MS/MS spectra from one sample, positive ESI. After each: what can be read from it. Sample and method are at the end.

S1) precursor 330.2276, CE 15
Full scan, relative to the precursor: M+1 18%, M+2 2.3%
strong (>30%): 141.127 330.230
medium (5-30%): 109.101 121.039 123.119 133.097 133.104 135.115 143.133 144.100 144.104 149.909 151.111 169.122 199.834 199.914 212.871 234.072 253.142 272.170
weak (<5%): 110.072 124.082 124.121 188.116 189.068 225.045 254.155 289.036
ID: Tentative composition C17H32NO5+. It comes off at 4.9 min.

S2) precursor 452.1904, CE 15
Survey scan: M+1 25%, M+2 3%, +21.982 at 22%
strong (>30%): 276.160 [C16H22NO3+]
medium (5-30%): 123.044 [C7H7O2+] 138.092 [C8H12NO+] 277.162
weak (<5%): 112.076
ID: C22H30NO9+; most likely C22H29NO9 as [M+H]+. No structure assigned. It comes off at 4.9 min.

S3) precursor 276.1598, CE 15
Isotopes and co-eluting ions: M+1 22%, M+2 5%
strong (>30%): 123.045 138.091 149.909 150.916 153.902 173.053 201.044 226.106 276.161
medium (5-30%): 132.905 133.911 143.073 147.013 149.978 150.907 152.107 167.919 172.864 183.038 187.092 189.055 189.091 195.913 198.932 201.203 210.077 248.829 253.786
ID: Tentative composition C16H22NO3+. This scan alone may not settle the call. Much of the strong signal is not assigned to this ion. It comes off at 4.9 min.

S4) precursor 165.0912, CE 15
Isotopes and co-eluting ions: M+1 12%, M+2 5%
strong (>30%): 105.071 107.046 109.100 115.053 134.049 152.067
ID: C10H13O2+; most likely C10H12O2 as [M+H]+. No structure assigned. It comes off at 4.9 min.

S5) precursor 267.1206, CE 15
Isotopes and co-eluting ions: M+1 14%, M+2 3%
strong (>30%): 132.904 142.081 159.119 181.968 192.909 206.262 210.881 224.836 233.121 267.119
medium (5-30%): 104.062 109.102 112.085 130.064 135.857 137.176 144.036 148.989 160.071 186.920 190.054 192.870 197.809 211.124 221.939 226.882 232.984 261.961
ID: Tentative composition C12H20NaO5+. The call may need more than this one scan. Much of the strong signal is not assigned to this ion. It comes off at 5.0 min.

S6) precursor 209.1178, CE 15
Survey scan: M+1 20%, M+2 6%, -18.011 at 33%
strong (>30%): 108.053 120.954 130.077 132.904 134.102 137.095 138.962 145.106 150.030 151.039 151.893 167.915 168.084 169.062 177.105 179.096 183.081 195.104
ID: Composition C12H17O3+; not identified further. This scan alone may not settle the call. Much of the strong signal is not assigned to this ion. It comes off at 5.0 min.

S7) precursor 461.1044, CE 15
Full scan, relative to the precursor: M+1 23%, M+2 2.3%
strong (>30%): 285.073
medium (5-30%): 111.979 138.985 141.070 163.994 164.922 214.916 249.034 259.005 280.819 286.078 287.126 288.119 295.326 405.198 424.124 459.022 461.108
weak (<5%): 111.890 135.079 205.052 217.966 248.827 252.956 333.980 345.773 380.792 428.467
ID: Tentative composition C22H21O11+. This scan alone may not settle the call. It comes off at 5.1 min.

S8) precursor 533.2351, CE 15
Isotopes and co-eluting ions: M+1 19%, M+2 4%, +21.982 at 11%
strong (>30%): 357.202 [C20H30NaO4+] 533.237 [C26H38NaO10+ (precursor)]
medium (5-30%): 131.088 148.086 163.022 [C3H8NaO6+] 179.073 180.106 188.995 212.825 212.843 228.064 230.994 253.199 333.086 334.087 334.855 341.288 346.985 353.024 356.148 358.205 358.213 370.986 375.956 404.884 418.902 438.747 499.763
ID: Tentative composition C26H38NaO10+. This scan alone may not settle the call. It comes off at 5.2 min.

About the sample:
Instrument: Waters SYNAPT G2-S
